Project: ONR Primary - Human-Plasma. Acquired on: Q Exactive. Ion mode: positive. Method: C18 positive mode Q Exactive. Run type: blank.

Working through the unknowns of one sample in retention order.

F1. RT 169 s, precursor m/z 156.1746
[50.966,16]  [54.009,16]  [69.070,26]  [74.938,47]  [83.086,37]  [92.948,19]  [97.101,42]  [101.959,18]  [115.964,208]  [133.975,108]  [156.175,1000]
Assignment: Tentative composition C10H22N+.

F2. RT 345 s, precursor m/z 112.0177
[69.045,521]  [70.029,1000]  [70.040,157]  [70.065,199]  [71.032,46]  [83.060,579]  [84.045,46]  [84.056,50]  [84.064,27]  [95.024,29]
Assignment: No formula scored well. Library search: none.

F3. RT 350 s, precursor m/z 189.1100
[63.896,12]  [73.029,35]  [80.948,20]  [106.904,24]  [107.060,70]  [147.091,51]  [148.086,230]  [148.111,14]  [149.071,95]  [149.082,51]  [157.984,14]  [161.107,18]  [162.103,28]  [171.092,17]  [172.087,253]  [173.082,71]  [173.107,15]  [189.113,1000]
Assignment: No formula scored well. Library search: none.

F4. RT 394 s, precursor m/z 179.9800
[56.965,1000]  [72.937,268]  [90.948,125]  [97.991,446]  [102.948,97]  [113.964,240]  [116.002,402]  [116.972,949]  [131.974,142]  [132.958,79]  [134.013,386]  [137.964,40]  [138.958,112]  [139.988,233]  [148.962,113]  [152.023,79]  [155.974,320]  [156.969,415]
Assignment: Reads as inorganic or metal-containing ion. (p = 0.80)

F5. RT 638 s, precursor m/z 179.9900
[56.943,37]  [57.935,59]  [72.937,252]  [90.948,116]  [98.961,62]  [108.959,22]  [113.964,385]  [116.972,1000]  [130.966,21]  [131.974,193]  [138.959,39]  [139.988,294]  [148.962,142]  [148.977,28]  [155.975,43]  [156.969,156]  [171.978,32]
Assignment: Reads as inorganic or metal-containing ion. (p = 0.80)

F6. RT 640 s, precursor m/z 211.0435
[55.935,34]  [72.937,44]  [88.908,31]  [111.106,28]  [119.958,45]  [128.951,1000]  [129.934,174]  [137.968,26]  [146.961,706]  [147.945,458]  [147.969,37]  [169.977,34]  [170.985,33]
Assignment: Reads as inorganic or metal-containing ion. (p = 0.80)

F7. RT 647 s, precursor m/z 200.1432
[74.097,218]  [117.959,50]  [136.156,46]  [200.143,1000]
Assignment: Likely formula C14H17N ([M+H]+, ion C14H18N+). (p = 0.73).
Peak formulas, by exact mass: 74.097 C4H12N+; 200.143 C14H18N+ precursor

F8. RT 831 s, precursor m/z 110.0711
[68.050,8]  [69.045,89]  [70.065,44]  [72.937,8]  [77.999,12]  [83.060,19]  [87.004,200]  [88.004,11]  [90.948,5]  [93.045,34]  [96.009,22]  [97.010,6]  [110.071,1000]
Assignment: Tentative composition C5H8N3+.

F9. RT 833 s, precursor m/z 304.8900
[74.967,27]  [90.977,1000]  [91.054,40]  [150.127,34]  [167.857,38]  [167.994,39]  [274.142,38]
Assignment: Reads as inorganic or metal-containing ion. (p = 0.65)

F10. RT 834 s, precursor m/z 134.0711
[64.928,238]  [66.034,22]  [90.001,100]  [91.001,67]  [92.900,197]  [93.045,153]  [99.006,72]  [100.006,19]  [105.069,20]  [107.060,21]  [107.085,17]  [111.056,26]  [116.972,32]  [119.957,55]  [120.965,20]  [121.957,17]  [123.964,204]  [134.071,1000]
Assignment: Reads as inorganic or metal-containing ion. (p = 0.80)
